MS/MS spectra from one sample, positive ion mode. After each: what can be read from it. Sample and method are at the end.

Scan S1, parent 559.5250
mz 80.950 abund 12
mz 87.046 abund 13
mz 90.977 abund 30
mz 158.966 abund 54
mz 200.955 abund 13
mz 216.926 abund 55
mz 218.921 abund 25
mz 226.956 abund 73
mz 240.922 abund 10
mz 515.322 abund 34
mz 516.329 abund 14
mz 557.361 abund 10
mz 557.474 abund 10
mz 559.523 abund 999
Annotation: Likely inorganic or metal-containing ion. Retention time: 11.6 min.

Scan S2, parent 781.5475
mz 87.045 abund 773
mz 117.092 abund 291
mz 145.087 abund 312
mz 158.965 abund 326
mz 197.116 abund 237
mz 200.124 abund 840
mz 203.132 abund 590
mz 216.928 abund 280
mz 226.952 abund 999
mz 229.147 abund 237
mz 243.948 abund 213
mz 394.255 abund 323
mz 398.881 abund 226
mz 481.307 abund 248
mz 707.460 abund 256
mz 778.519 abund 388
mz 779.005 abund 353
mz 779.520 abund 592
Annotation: No formula scored well. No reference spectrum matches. Retention time: 11.6 min.

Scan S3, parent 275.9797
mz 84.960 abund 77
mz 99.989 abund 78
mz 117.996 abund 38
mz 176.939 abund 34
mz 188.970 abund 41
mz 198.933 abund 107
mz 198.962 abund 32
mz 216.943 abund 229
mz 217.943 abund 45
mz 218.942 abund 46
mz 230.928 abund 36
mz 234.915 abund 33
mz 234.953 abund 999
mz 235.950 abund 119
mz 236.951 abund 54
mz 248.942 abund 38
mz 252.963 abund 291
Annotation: Likely inorganic or metal-containing ion. Retention time: 4.3 min.

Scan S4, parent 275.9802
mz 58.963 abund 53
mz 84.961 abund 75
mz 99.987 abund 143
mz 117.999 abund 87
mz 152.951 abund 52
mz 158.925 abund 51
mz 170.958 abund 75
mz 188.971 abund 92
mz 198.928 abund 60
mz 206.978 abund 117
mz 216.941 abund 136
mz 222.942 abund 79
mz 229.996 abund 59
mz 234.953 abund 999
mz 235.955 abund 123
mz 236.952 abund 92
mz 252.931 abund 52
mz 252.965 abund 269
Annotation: Likely inorganic or metal-containing ion. Retention time: 5.1 min.

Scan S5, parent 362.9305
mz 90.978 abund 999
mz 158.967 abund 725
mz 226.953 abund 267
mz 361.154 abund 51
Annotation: Probably not a sample metabolite as such: salt cluster ion, C2H9O10SNa6+. Retention time: 11.6 min.

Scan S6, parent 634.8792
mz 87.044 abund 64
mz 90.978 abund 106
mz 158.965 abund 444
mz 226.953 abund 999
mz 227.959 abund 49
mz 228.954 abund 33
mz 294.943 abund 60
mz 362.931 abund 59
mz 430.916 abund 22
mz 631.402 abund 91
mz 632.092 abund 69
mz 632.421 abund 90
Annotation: Likely inorganic or metal-containing ion. Retention time: 11.9 min.

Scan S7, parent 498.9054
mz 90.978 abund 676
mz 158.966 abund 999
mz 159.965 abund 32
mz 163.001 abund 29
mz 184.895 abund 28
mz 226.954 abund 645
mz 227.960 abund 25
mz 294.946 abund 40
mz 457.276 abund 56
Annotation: Probably not a sample metabolite as such: salt cluster ion, C7H3O10F6Na6+. Retention time: 11.8 min.

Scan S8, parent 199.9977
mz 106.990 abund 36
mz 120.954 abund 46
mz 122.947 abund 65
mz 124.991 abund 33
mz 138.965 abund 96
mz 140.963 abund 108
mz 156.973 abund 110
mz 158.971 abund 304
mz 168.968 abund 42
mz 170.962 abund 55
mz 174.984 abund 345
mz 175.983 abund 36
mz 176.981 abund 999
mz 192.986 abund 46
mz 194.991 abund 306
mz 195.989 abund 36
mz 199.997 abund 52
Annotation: Likely inorganic or metal-containing ion. Retention time: 4.5 min.

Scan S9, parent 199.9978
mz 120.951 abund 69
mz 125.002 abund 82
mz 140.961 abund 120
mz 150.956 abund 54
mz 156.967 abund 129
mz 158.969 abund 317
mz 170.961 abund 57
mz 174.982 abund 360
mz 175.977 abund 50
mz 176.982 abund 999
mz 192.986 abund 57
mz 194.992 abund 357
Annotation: Likely inorganic or metal-containing ion. Retention time: 5.6 min.

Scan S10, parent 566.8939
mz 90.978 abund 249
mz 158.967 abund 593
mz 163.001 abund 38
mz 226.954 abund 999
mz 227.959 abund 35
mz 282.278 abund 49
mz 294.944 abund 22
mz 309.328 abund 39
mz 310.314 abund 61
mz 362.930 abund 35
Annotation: Likely inorganic or metal-containing ion. Retention time: 11.7 min.

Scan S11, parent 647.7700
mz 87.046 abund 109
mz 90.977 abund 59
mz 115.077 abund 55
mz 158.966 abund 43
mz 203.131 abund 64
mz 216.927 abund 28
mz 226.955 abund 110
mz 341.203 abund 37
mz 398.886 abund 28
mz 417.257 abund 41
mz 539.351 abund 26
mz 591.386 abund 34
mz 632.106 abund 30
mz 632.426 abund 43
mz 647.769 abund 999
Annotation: Likely inorganic or metal-containing ion. A better scan would help confirm this. Retention time: 11.3 min.

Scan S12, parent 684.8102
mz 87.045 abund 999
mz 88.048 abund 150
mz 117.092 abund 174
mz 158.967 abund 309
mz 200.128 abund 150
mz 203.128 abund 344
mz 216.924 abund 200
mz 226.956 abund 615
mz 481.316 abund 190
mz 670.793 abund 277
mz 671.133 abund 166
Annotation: Likely inorganic or metal-containing ion. A better scan would help confirm this. Retention time: 11.7 min.

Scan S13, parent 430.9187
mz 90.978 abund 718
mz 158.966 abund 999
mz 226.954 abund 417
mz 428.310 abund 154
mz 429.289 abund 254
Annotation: Probably not a sample metabolite as such: salt cluster ion, C6H6O12Na7+. Retention time: 11.6 min.

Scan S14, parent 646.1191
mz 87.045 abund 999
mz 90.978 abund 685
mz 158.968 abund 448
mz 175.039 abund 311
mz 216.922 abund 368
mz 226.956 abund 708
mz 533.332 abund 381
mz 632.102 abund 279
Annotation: Likely inorganic or metal-containing ion. Retention time: 11.3 min.

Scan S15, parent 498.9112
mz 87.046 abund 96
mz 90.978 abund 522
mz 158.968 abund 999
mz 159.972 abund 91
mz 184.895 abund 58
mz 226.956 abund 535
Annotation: Likely inorganic or metal-containing ion. Retention time: 10.7 min.

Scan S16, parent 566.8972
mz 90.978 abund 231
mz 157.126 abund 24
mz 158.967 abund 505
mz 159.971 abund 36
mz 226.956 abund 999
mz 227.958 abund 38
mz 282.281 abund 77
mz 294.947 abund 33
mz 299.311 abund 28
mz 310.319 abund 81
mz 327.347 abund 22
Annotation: Likely inorganic or metal-containing ion. Retention time: 11.2 min.

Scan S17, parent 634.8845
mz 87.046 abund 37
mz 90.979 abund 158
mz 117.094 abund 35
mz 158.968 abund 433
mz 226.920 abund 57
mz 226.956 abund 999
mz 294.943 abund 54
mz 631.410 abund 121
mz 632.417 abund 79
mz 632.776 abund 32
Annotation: Likely inorganic or metal-containing ion. Retention time: 11.2 min.

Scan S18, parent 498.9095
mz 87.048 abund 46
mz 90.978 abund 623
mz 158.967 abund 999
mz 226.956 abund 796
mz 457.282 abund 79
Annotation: Likely inorganic or metal-containing ion. Retention time: 11.2 min.

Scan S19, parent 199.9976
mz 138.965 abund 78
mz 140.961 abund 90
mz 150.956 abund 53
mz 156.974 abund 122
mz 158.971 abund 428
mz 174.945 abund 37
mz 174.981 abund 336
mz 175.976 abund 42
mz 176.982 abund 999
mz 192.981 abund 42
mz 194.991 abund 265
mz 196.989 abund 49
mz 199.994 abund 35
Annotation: Likely inorganic or metal-containing ion. Retention time: 5.0 min.

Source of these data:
Species: Mus musculus
Instrument: maXis
Preparation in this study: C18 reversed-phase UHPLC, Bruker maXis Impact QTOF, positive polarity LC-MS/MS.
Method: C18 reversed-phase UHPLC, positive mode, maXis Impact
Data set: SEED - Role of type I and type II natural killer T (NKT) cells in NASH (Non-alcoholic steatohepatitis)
Keywords: metabolomics, Non-alcoholic steatohepatitis
